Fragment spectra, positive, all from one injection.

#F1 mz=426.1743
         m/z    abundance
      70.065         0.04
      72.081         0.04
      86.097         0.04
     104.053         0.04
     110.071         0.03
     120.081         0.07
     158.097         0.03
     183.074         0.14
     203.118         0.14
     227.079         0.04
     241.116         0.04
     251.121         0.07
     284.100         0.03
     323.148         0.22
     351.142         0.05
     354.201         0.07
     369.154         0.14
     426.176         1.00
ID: Likely formula C19H25N5O5 ([M+Na]+, ion C19H25N5NaO5+). Retention time: 1.8 min.
Assigned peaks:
70.065 C4H8N+
72.081 C4H10N+
86.097 C5H12N+
110.071 C5H8N3+
120.081 C8H10N+
158.097 C11H12N+
183.074 C6H12N2NaO3+
203.118 C12H15N2O+
227.079 C11H12N2NaO2+
241.116 C9H18N2NaO4+
323.148 C16H20N4NaO2+
351.142 C17H20N4NaO3+ loss of C2H5NO2
369.154 C17H22N4NaO4+ loss of C2H3NO
426.176 C19H25N5NaO5+ precursor
Structure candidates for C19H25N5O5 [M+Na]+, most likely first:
0.21 CC(N)C(=O)NC(C)C(=O)NC(Cc1c[nH]c2ccccc12)C(=O)NCC(=O)O (in silico)
0.79 not listed

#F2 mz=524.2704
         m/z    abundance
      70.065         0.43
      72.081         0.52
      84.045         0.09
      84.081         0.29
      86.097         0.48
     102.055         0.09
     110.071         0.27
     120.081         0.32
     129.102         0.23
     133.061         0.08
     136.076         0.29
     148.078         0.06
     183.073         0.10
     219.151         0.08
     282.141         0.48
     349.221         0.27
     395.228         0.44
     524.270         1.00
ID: Likely formula C22H39N5O8 ([M+Na]+, ion C22H39N5NaO8+). Retention time: 1.8 min.
Assigned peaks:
70.065 C4H8N+
72.081 C4H10N+
84.045 C4H6NO+
84.081 C5H10N+
86.097 C5H12N+
102.055 C4H8NO2+
110.071 C5H8N3+
120.081 C8H10N+
133.061 C4H9N2O3+
136.076 C8H10NO+
282.141 C8H20N5O6+
395.228 C17H32N4NaO5+
524.270 C22H39N5NaO8+ precursor

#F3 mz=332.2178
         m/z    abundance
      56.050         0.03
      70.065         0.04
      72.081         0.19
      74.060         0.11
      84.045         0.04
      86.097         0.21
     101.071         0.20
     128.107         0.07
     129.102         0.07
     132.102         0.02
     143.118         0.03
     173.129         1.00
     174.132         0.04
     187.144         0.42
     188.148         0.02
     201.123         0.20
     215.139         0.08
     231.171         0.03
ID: Likely formula C15H29N3O5 ([M+H]+, ion C15H30N3O5+). Retention time: 1.8 min.
Assigned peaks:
70.065 C4H8N+
72.081 C4H10N+
74.060 C3H8NO+
84.045 C4H6NO+
86.097 C5H12N+
101.071 C4H9N2O+
128.107 C7H14NO+
173.129 C8H17N2O2+
187.144 C9H19N2O2+
201.123 C9H17N2O3+
215.139 C10H19N2O3+
Structure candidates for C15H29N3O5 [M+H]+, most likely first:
0.20 Thr-Val-Leu, CC(C)CC(NC(=O)C(NC(=O)C(N)C(C)O)C(C)C)C(=O)O
0.14 Thr-Val-Ile, CCC(C)C(NC(=O)C(NC(=O)C(N)C(C)O)C(C)C)C(=O)O
0.66 not listed

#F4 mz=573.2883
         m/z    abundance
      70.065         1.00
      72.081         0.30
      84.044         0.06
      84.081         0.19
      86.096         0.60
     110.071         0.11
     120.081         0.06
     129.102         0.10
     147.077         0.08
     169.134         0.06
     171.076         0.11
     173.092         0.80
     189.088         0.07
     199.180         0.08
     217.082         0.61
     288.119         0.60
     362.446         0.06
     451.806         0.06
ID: Best ion formula, uncertain: C24H41N6O10+. Retention time: 1.8 min.
Assigned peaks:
70.065 C4H8N+
72.081 C4H10N+
84.044 C4H6NO+
84.081 C5H10N+
86.096 C5H12N+
110.071 C5H8N3+
120.081 C8H10N+
147.077 C5H11N2O3+
169.134 C9H17N2O+
171.076 C7H11N2O3+
173.092 C7H13N2O3+
199.180 C11H23N2O+
217.082 C8H13N2O5+
288.119 C11H18N3O6+

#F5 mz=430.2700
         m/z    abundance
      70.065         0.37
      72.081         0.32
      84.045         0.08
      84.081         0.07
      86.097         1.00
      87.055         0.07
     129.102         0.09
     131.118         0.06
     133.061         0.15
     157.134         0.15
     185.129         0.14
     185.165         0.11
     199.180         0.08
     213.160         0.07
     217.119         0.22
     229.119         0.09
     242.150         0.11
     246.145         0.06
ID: Tentative formulas, best first: C24H36N3O4+ (score 0.65, explains 100%). Top candidate: [M+H]+ of C24H35N3O4. Under C24H36N3O4+: assigned ions: 246.145 C10H20N3O4+, 242.150 C11H20N3O3+, 229.119 C10H17N2O4+, 217.119 C9H17N2O4+, 213.160 C11H21N2O2+, 199.180 C11H23N2O+, 185.165 C10H21N2O+, 185.129 C9H17N2O2+, 157.134 C8H17N2O+, 133.061 C4H9N2O3+, 131.118 C6H15N2O+, 87.055 C3H7N2O+, 86.097 C5H12N+, 84.081 C5H10N+, 84.045 C4H6NO+, 72.081 C4H10N+, 70.065 C4H8N+. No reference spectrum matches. Retention time: 1.7 min.

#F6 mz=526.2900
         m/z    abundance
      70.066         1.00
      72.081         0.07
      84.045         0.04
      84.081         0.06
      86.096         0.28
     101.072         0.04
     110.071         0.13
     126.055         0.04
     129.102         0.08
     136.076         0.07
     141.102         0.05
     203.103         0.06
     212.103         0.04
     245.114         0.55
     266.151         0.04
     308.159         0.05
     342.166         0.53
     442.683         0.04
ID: [M+H]+ of C24H39N5O8; a weak lead is CCC(C)C(N)C(=O)NC(C)C(=O)N1CCCC1C(=O)N1CCCC1C(=O)NC(CCC(=O)O)C(=O)O or something close to it. Retention time: 1.8 min.
Assigned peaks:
70.066 C4H8N+
72.081 C4H10N+
84.081 C5H10N+
86.096 C5H12N+
101.072 C4H9N2O+
110.071 C5H8N3+
126.055 C6H8NO2+
136.076 C8H10NO+
141.102 C7H13N2O+
203.103 C8H15N2O4+
212.103 C9H14N3O3+
245.114 C10H17N2O5+
342.166 C15H24N3O6+
Structure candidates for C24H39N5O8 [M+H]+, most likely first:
0.21 CCC(C)C(N)C(=O)NC(C)C(=O)N1CCCC1C(=O)N1CCCC1C(=O)NC(CCC(=O)O)C(=O)O
0.03 CC(C)CC(N)C(=O)NC(C)C(=O)N1CCCC1C(=O)N1CCCC1C(=O)NC(CCC(=O)O)C(=O)O (in silico)
0.76 not listed

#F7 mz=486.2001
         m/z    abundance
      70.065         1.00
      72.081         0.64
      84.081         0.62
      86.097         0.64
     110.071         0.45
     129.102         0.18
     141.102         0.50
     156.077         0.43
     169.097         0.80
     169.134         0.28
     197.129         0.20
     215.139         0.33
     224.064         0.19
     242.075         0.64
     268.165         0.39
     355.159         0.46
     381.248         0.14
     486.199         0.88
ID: Likely formula C18H33N5O7S ([M+Na]+, ion C18H33N5NaO7S+). Another ion of the same compound would help confirm this. Retention time: 1.8 min.
Assigned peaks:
70.065 C4H8N+
72.081 C4H10N+
84.081 C5H10N+
86.097 C5H12N+
110.071 C5H8N3+
141.102 C7H13N2O+
156.077 C6H10N3O2+
169.097 C8H13N2O2+
169.134 C9H17N2O+
197.129 C10H17N2O2+
215.139 C10H19N2O3+
268.165 C13H22N3O3+
355.159 C13H24N4NaO6+
486.199 C18H33N5NaO7S+ precursor

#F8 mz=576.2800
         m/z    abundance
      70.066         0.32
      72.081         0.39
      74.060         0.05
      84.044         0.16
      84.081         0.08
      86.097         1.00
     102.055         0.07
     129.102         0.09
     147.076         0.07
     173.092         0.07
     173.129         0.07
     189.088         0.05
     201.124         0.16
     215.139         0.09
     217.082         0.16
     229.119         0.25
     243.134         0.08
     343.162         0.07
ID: Best ion formula, uncertain: C26H43N5NaO6S+. Another ion of the same compound would help confirm this. Retention time: 1.8 min.
Assigned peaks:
70.066 C4H8N+
72.081 C4H10N+
74.060 C3H8NO+
84.044 C4H6NO+
84.081 C5H10N+
86.097 C5H12N+
102.055 C4H8NO2+
147.076 C5H11N2O3+
173.092 C7H13N2O3+
173.129 C8H17N2O2+
189.088 C7H13N2O4+
201.124 C9H17N2O3+
215.139 C10H19N2O3+
217.082 C8H13N2O5+
229.119 C10H17N2O4+
243.134 C11H19N2O4+

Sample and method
Species: Mus musculus
Instrument: Q Exactive
Material: pancreas
Method: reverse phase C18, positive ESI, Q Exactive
Extract: methanol-water (1:1)
Dataset: ABX 3D Mouse Plates 1-16
MassIVE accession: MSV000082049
